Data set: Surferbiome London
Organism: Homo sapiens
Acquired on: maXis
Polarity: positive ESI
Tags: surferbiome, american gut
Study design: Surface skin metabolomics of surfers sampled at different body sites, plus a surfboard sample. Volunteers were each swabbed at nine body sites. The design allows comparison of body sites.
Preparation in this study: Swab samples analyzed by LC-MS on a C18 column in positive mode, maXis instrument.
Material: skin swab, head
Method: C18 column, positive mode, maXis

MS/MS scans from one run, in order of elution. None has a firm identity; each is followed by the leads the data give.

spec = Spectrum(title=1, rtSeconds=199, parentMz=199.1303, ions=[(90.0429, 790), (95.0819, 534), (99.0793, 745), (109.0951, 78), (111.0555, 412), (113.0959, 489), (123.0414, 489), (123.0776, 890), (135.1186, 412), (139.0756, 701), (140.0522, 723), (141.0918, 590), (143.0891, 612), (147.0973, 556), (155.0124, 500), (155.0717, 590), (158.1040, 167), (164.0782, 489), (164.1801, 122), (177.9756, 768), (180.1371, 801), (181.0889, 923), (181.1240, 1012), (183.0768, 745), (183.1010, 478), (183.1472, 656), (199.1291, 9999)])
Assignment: Low-mass fragments fit 139.0756 C8H11O2+. Formula: undetermined. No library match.

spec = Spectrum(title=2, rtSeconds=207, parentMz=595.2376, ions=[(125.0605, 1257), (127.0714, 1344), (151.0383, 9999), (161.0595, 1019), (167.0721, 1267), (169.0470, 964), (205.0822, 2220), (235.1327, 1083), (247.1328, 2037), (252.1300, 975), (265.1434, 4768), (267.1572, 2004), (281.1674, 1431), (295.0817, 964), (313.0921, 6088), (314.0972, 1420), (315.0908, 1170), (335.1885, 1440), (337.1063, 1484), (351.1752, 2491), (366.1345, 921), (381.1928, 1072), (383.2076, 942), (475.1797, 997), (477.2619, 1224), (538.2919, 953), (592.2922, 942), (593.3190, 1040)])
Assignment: Best ion formula, uncertain: C29H39O13+. Confidence 0.81.
Peak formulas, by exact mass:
- m/z 475.1797 C21H31O12+ (loss of C8H8O)
- m/z 315.0908 C10H19O11+
- m/z 313.0921 C14H17O8+
- m/z 295.0817 C14H15O7+
- m/z 267.1572 C15H23O4+
- m/z 265.1434 C15H21O4+
- m/z 247.1328 C15H19O3+
- m/z 235.1327 C14H19O3+
- m/z 161.0595 C10H9O2+
- m/z 151.0383 C8H7O3+
Chance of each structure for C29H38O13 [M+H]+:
- 20% COc1cc(C(=O)OCC2OC(OC3CC4(C)COC(C)(C3)C4(O)C=CC(C)=CC(=O)O)C(O)C(O)C2O)ccc1O
- 80% not listed

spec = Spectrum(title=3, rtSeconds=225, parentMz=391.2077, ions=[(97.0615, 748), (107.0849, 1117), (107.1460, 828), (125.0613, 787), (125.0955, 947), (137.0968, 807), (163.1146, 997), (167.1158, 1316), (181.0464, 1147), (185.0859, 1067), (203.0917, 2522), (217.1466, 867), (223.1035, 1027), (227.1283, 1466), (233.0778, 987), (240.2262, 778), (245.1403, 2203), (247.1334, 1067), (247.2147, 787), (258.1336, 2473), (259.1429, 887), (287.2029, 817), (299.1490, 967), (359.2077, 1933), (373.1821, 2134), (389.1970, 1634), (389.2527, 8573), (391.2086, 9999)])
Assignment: Low-mass fragments fit 107.0849 C8H11+. Formula: undetermined. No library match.
